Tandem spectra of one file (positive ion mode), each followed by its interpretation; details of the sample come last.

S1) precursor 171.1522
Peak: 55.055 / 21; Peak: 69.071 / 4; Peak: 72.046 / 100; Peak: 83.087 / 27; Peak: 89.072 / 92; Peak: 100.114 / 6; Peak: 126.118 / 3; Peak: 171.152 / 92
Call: Fragments with one fitting formula: 83.087 C6H11+, 72.046 C3H6NO+, 55.055 C4H7+. Formula: undetermined. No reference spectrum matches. It comes off at 6.4 min.

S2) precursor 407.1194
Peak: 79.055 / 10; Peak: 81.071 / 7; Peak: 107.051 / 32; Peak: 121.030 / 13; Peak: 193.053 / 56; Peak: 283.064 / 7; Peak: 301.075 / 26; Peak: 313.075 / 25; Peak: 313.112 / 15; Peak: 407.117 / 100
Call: Fragments with one fitting formula: 81.071 C6H9+, 79.055 C6H7+. Formula: undetermined. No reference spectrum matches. It comes off at 6.5 min.

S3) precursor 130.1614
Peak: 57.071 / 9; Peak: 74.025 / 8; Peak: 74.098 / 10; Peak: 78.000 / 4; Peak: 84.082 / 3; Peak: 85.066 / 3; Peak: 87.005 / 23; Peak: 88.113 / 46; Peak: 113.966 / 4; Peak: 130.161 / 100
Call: Precursor loses C3H6 to 88.113, C4H8 to 74.098. Fragments with one fitting formula: 74.098 C4H12N+, 57.071 C4H9+. Formula: undetermined. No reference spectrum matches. It comes off at 6.5 min.

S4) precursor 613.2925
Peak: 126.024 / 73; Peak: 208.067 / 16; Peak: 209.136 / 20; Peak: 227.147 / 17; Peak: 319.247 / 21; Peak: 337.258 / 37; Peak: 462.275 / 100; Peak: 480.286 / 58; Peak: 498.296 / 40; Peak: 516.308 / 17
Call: Formula: undetermined. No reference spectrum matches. It comes off at 6.5 min.

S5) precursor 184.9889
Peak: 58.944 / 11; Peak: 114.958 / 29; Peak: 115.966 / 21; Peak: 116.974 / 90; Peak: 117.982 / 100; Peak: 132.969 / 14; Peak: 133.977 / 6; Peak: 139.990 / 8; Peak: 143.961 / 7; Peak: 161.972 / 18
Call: Reads as inorganic or metal-containing ion. It comes off at 6.5 min.

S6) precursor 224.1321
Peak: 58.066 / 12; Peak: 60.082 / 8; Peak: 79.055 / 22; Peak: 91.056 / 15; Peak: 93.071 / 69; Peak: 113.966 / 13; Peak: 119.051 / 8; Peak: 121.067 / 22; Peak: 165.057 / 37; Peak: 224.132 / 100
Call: Precursor loses C3H9N to 165.057. Fragments with one fitting formula: 60.082 C3H10N+, 58.066 C3H8N+. Formula: undetermined. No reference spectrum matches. It comes off at 6.5 min.

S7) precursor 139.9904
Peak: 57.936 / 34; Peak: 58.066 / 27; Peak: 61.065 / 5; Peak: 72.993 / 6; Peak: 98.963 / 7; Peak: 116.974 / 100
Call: Reads as inorganic or metal-containing ion. It comes off at 6.5 min.

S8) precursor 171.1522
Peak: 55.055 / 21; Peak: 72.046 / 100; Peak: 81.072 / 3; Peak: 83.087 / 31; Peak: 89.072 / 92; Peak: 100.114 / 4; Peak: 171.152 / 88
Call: Fragments with one fitting formula: 72.046 C3H6NO+, 55.055 C4H7+. Formula: undetermined. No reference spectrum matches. It comes off at 6.5 min.

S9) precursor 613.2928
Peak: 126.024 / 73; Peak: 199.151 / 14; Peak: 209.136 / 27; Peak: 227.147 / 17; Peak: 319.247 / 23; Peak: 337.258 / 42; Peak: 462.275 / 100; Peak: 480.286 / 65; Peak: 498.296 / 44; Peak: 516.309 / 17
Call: Formula: undetermined. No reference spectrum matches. It comes off at 6.5 min.

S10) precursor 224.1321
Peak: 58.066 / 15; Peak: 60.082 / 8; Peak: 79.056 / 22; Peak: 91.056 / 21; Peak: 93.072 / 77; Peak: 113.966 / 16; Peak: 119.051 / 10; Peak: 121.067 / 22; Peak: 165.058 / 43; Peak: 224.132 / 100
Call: Precursor loses C3H9N to 165.058. Fragments with one fitting formula: 58.066 C3H8N+. Formula: undetermined. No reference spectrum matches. It comes off at 6.5 min.

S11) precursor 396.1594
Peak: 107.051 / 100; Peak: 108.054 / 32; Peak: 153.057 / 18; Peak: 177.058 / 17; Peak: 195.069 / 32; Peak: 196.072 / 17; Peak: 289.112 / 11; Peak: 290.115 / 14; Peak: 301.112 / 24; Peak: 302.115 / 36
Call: Formula candidates: C18H26N3O5S+, score 0.19. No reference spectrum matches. It comes off at 6.5 min.

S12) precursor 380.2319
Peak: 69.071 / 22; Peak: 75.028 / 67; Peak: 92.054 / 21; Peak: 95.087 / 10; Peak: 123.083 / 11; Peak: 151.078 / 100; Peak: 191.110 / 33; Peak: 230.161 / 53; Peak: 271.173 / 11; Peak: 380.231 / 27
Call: Fragments with one fitting formula: 69.071 C5H9+. Formula: undetermined. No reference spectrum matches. It comes off at 6.5 min.

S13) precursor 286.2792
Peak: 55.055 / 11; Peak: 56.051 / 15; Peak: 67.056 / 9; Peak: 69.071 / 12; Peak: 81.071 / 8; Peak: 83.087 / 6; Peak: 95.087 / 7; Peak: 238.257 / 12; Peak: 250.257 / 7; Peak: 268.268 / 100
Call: Precursor loses H2O to 268.268. Fragments with one fitting formula: 69.071 C5H9+, 56.051 C3H6N+, 55.055 C4H7+. Formula: undetermined. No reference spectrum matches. It comes off at 6.5 min.

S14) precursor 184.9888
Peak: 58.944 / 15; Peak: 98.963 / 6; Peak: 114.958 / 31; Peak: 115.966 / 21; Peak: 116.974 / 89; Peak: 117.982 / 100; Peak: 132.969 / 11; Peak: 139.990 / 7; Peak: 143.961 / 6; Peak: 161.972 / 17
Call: Reads as inorganic or metal-containing ion. It comes off at 6.6 min.

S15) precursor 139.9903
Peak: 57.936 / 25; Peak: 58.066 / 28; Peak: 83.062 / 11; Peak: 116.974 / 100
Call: Reads as inorganic or metal-containing ion. It comes off at 6.6 min.

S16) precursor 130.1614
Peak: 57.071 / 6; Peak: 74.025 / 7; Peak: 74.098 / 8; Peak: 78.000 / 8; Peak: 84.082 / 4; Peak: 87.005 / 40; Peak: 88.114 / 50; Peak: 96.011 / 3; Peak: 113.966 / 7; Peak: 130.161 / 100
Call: Precursor loses C3H6 to 88.114, C4H8 to 74.098. Fragments with one fitting formula: 74.098 C4H12N+, 57.071 C4H9+. Formula: undetermined. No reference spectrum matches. It comes off at 6.6 min.

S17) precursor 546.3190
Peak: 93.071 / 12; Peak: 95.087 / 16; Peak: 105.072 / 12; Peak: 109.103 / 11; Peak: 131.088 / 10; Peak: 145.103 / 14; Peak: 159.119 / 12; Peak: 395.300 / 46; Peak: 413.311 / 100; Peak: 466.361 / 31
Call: Precursor loses SO3 to 466.361. Formula: undetermined. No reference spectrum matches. It comes off at 6.6 min.

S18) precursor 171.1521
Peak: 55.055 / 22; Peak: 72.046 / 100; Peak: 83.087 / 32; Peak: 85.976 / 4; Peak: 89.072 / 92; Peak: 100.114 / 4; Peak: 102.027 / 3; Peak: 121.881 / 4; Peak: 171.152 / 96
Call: Fragments with one fitting formula: 72.046 C3H6NO+, 55.055 C4H7+. Formula: undetermined. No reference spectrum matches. It comes off at 6.6 min.

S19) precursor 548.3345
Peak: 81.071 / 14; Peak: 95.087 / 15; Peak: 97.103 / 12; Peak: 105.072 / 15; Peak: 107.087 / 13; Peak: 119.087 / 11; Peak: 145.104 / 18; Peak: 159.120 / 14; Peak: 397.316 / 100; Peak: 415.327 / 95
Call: Ion formula probably C27H51NO8P+. Likely class: Steroids and steroid derivatives. It comes off at 6.6 min.

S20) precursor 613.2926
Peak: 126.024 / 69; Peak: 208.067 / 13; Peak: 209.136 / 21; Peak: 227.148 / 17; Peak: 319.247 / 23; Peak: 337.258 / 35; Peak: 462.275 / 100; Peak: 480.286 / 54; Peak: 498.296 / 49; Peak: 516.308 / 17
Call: Formula: undetermined. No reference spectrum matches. It comes off at 6.6 min.

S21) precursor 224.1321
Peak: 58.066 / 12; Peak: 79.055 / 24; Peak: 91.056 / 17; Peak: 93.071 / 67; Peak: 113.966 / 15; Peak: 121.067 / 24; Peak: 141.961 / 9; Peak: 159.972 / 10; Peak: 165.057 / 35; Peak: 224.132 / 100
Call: Precursor loses C3H9N to 165.057. Fragments with one fitting formula: 58.066 C3H8N+. Formula: undetermined. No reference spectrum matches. It comes off at 6.6 min.

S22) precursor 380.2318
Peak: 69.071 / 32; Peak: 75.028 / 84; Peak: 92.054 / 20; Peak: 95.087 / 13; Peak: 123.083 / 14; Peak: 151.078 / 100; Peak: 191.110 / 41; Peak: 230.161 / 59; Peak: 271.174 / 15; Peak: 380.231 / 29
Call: Fragments with one fitting formula: 69.071 C5H9+. Formula: undetermined. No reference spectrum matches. It comes off at 6.6 min.

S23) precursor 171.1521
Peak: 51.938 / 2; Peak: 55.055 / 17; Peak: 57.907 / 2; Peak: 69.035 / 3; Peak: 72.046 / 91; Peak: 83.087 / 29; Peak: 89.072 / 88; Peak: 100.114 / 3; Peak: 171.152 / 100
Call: Fragments with one fitting formula: 72.046 C3H6NO+, 55.055 C4H7+. Formula: undetermined. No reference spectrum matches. It comes off at 6.6 min.

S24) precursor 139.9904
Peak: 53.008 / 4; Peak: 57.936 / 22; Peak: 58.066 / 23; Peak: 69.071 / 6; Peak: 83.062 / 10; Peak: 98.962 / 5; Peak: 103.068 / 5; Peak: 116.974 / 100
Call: Reads as inorganic or metal-containing ion. It comes off at 6.6 min.

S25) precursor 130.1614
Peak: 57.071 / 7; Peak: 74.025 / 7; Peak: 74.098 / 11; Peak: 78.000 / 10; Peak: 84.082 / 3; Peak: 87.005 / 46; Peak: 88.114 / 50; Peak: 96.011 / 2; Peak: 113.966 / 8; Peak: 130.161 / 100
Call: Precursor loses C3H6 to 88.114, C4H8 to 74.098. Fragments with one fitting formula: 74.098 C4H12N+, 57.071 C4H9+. Formula: undetermined. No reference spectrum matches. It comes off at 6.6 min.

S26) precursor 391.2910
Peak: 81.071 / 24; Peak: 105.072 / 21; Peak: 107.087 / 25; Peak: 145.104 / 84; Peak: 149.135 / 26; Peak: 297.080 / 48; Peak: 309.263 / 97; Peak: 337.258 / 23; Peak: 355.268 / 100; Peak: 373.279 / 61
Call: Ion formula probably C21H40N2NaO3+. This ion alone may not settle the call. Much of the strong signal is not assigned to this ion. It comes off at 6.6 min.

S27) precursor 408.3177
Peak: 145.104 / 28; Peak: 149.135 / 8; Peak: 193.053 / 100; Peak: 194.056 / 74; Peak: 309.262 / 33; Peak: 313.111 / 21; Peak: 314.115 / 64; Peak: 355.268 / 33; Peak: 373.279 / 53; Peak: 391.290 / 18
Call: Precursor loses NH3 to 391.290, H2O + NH3 to 373.279. Formula: undetermined. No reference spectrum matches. It comes off at 6.6 min.

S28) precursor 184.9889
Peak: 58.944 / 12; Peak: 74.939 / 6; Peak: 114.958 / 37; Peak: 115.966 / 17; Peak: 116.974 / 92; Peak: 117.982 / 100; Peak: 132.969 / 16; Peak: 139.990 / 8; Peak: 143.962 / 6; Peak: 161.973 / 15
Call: Reads as inorganic or metal-containing ion. It comes off at 6.6 min.

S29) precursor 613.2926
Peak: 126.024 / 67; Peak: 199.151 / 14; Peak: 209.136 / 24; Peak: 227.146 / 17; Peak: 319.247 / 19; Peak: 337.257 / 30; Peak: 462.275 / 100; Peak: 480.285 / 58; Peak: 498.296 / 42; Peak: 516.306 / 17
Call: Formula: undetermined. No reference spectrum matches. It comes off at 6.6 min.

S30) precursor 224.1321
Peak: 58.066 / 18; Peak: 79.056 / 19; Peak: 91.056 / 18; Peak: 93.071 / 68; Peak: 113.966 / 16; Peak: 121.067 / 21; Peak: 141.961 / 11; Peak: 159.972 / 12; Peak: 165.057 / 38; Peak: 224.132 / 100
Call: Precursor loses C3H9N to 165.057. Fragments with one fitting formula: 58.066 C3H8N+. Formula: undetermined. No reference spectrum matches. It comes off at 6.7 min.

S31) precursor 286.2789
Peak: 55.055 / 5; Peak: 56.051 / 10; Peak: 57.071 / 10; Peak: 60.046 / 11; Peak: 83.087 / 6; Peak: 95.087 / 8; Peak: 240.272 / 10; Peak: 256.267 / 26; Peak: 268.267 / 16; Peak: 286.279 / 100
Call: Precursor loses H2O to 268.267, CH2O to 256.267, CH2O2 to 240.272. Fragments with one fitting formula: 60.046 C2H6NO+, 57.071 C4H9+, 56.051 C3H6N+, 55.055 C4H7+. Formula: undetermined. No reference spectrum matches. It comes off at 6.7 min.

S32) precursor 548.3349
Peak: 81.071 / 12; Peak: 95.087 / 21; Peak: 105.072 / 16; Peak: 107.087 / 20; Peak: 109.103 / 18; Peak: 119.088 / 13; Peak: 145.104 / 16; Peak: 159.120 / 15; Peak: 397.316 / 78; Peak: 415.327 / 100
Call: Ion formula probably C27H51NO8P+. Likely class: Steroids and steroid derivatives. It comes off at 6.7 min.
Assigned peaks: 81.071: C6H9+

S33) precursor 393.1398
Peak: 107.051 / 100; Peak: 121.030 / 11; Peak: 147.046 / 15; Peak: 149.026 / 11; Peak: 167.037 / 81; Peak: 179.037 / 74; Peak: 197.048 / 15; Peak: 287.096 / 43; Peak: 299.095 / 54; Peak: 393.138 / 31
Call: Formula: undetermined. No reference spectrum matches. It comes off at 6.7 min.

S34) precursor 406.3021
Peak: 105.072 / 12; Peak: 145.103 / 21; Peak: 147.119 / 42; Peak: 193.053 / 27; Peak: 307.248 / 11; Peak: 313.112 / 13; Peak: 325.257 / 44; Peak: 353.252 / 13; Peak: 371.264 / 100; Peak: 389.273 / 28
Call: Precursor loses NH3 to 389.273, H2O + NH3 to 371.264. Formula: undetermined. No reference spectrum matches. It comes off at 6.7 min.

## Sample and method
Sample origin: Mus musculus
Instrument: Q Exactive
Data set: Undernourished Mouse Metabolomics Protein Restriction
